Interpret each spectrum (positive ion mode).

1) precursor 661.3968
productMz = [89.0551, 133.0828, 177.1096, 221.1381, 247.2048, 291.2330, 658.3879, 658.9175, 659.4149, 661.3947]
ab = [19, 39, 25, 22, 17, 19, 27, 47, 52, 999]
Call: Best ion formula, uncertain: C30H61O15+. Observed at 4.6 min.

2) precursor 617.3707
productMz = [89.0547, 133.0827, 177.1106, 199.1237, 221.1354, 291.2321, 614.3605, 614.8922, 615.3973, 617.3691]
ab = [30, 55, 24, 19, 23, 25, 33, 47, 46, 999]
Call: Best ion formula, uncertain: C28H57O14+. A better scan would help confirm this. Observed at 4.7 min.

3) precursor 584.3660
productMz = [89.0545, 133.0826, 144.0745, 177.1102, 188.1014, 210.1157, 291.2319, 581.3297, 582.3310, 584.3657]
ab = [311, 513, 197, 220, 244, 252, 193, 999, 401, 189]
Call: Small ions: 144.0745 C5H10N3O2+. No formula scored well. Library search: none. Observed at 4.7 min.

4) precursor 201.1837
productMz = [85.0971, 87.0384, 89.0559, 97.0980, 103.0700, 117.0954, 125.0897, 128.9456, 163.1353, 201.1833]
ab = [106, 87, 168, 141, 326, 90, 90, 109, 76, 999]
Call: Ion formula C12H25O2+; adduct and structure open. A better scan would help confirm this. Observed at 4.7 min.

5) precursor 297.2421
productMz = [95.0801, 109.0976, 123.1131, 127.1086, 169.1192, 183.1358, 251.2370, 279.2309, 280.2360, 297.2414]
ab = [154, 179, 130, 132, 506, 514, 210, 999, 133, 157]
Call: Ion formula C18H33O3+; adduct and structure open. A better scan would help confirm this. Estimated probability 0.97. Observed at 4.7 min.
Peak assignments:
- 183.1358: C11H19O2+
- 251.2370: C17H31O+
- 279.2309: C18H31O2+
- 297.2414: C18H33O3+ precursor

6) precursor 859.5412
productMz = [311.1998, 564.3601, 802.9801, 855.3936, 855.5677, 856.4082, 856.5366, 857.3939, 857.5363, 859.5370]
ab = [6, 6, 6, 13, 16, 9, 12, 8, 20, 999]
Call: Best ion formula, uncertain: C43H80NaO15+. A better scan would help confirm this. Observed at 4.7 min.

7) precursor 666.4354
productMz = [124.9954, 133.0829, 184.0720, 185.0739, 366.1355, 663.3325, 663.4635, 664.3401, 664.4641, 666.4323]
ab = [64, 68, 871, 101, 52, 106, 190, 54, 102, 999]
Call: Ion C33H65NO10P+, likely [M+H]+ of C33H64NO10P; structure open. A better scan would help confirm this. Estimated probability 0.86. Observed at 4.7 min.
Peak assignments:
- 184.0720: C5H15NO4P+
- 666.4323: C33H65NO10P+ precursor

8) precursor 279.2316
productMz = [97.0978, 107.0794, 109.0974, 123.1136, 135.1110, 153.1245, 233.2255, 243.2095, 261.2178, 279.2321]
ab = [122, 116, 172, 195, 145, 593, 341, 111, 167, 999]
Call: Ion formula C18H31O2+; adduct and structure open. Observed at 4.7 min.

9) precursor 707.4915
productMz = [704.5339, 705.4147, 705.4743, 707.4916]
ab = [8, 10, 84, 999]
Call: Best ion formula, uncertain: C35H72NaO12+. This ion alone may not settle the call. Observed at 4.8 min.

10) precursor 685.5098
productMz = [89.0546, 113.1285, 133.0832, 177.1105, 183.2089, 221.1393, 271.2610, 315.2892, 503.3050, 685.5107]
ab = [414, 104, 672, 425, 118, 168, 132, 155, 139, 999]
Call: Best ion formula, uncertain: C35H73O12+. A better scan would help confirm this. Observed at 4.9 min.

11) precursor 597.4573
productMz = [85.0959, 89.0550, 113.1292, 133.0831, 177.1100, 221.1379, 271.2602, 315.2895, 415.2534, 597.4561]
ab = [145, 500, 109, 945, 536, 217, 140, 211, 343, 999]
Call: Ion C31H65O10+, likely [M+H]+ of C31H64O10; structure open. Observed at 4.9 min.

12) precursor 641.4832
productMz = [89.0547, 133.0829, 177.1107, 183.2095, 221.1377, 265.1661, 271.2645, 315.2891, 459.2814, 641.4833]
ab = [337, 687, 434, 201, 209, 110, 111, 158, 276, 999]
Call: Ion formula C33H69O11+; adduct and structure open. Likely class: Organooxygen compounds. Estimated probability 0.98. Observed at 4.9 min.
Peak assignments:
- 177.1107: C8H17O4+
- 183.2095: C13H27+
- 221.1377: C10H21O5+
- 265.1661: C12H25O6+
- 271.2645: C17H35O2+
- 315.2891: C19H39O3+
- 459.2814: C20H43O11+
- 641.4833: C33H69O11+ precursor

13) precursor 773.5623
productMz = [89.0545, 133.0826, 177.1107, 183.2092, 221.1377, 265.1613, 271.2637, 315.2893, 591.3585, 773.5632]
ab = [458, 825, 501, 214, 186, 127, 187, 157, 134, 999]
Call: No formula scored well. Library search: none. Observed at 4.9 min.

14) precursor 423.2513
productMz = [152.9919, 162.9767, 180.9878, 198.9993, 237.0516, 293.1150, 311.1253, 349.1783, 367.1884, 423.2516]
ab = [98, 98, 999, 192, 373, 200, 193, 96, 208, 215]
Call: [M+H]+ of C20H39O7P, probably dibutyl 2-dibutoxyphosphorylbutanedioate, CCCCOC(=O)CC(C(=O)OCCCC)P(=O)(OCCCC)OCCCC. Estimated probability 0.76. Observed at 4.9 min.
Candidates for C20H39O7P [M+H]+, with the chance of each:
- 76% dibutyl 2-dibutoxyphosphorylbutanedioate, CCCCOC(=O)CC(C(=O)OCCCC)P(=O)(OCCCC)OCCCC
- 24% not listed
Peak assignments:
- 162.9767: C4H4O5P+
- 180.9878: C4H6O6P+
- 198.9993: C4H8O7P+
- 237.0516: C8H14O6P+
- 293.1150: C12H22O6P+
- 311.1253: C12H24O7P+
- 349.1783: C16H30O6P+
- 367.1884: C16H32O7P+
- 423.2516: C20H40O7P+ precursor

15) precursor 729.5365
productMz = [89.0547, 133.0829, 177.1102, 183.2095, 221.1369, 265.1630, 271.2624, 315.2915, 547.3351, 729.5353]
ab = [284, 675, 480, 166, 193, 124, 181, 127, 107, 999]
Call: Ion formula C37H77O13+; adduct and structure open. Estimated probability 0.96. Observed at 4.9 min.
Peak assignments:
- 177.1102: C8H17O4+
- 183.2095: C13H27+
- 221.1369: C10H21O5+
- 265.1630: C12H25O6+
- 271.2624: C17H35O2+
- 547.3351: C24H51O13+
- 729.5353: C37H77O13+ precursor

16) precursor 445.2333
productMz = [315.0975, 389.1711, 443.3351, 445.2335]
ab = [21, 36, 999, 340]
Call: Ion formula C20H39NaO7P+; adduct and structure open. This ion alone may not settle the call. Some main peaks are unassigned, so the spectrum may be mixed. Observed at 4.9 min.

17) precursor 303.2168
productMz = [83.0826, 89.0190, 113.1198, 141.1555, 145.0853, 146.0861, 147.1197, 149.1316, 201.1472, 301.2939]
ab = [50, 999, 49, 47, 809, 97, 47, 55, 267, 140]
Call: Ion formula C16H31O5+; adduct and structure open. A better scan would help confirm this. Some main peaks are unassigned, so the spectrum may be mixed. Observed at 5.0 min.

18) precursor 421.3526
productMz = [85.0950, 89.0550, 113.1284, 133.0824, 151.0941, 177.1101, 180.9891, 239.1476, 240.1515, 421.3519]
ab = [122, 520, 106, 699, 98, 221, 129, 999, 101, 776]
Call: Ion formula C23H49O6+; adduct and structure open. A better scan would help confirm this. Observed at 5.0 min.

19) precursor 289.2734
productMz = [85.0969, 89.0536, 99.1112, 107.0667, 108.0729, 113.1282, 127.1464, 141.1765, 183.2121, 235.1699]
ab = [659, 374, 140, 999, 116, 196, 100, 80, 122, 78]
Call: Ion formula C17H37O3+; adduct and structure open. A better scan would help confirm this. Some main peaks are unassigned, so the spectrum may be mixed. Observed at 5.0 min.

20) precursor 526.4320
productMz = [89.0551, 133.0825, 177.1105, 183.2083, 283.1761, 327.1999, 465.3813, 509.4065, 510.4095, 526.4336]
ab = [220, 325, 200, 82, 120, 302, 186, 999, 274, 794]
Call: Ion C27H60NO8+, likely [M+NH4]+ of C27H56O8; structure open. A better scan would help confirm this. Estimated probability 0.88. Observed at 5.1 min.
Candidates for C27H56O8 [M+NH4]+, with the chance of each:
- 19% CCCCCCCCCCCCCOCCOCCOCCOCCOCCOCCOCCO
- 12% CC(C)CCCCCCCCCCOCCOCCOCCOCCOCCOCCOCCO
- 69% not listed
Peak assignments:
- 183.2083: C13H27+
- 327.1999: C14H31O8+
- 465.3813: C25H53O7+
- 509.4065: C27H57O8+
- 526.4336: C27H60NO8+ precursor

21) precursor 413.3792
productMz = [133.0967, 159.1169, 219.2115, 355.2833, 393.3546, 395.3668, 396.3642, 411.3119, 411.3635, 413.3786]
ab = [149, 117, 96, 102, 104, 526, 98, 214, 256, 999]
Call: Best ion formula, uncertain: C29H49O+. Observed at 5.1 min.

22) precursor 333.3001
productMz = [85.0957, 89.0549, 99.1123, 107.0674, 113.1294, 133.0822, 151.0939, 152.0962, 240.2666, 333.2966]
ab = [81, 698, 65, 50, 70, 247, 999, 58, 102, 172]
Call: Best ion formula, uncertain: C19H41O4+. A better scan would help confirm this. Some main peaks are unassigned, so the spectrum may be mixed. Observed at 5.1 min.

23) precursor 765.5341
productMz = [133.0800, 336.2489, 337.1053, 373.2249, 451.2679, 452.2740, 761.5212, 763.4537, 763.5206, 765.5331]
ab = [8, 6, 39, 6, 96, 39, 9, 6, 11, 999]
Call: Best ion formula, uncertain: C42H79NaO8P+. This ion alone may not settle the call. Observed at 5.1 min.

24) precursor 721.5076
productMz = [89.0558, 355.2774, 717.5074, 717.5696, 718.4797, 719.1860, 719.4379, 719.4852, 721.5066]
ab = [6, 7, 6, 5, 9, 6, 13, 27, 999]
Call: Best ion formula, uncertain: C36H74NaO12+. This ion alone may not settle the call. Observed at 5.1 min.

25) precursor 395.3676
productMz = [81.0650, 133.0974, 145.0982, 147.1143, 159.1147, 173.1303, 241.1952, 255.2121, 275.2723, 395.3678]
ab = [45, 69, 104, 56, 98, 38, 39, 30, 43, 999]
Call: Best ion formula, uncertain: C29H47+. A better scan would help confirm this. Observed at 5.1 min.

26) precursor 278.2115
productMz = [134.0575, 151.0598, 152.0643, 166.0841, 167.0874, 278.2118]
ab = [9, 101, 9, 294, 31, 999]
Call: Tentatively 2-Ethylhexyl 4-(dimethylamino)benzoate, CCCCC(CC)COC(=O)c1ccc(N(C)C)cc1 (C17H27NO2, [M+H]+). A better scan would help confirm this. Estimated probability 0.54. Observed at 5.2 min.
Candidates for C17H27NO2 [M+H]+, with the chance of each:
- 54% 2-Ethylhexyl 4-(dimethylamino)benzoate, CCCCC(CC)COC(=O)c1ccc(N(C)C)cc1
- 8% Terbucarb, CNC(=O)Oc1c(C(C)(C)C)cc(C)cc1C(C)(C)C
- 38% not listed
Peak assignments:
- 166.0841: C9H12NO2+
- 278.2118: C17H28NO2+ precursor

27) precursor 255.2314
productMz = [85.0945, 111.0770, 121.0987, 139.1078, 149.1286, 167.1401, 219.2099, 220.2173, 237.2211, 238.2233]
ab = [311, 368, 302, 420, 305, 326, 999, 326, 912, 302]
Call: Ion formula C16H31O2+; adduct and structure open. Some main peaks are unassigned, so the spectrum may be mixed. Observed at 5.2 min.

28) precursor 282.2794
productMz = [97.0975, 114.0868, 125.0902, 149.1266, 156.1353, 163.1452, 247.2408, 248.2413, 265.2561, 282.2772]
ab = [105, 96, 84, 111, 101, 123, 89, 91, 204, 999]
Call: Ion formula C18H36NO+; adduct and structure open. Observed at 5.2 min.

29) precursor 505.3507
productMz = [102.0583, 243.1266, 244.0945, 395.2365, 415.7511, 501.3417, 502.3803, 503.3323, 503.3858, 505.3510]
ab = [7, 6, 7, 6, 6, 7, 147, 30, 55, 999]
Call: Best ion formula, uncertain: C28H50NaO6+. This ion alone may not settle the call. Observed at 5.3 min.

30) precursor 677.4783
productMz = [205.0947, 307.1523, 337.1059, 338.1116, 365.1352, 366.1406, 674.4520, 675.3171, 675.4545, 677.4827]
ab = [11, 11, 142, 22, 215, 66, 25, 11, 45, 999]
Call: Best ion formula, uncertain: C34H70NaO11+. This ion alone may not settle the call. Observed at 5.3 min.

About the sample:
Sample origin: Homo sapiens
Mass spectrometer: maXis
Material: skin
Clinical group: healthy
Title: DrugMetabolism
Repository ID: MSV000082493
